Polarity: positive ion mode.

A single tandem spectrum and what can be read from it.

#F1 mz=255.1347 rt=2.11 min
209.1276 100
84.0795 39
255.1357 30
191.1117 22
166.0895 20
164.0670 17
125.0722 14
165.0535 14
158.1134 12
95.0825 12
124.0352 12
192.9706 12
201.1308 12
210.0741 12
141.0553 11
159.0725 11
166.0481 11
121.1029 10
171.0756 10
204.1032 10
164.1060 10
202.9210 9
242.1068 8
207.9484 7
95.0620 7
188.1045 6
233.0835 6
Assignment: The ion is C12H19N2O4+. A better scan would help confirm this.
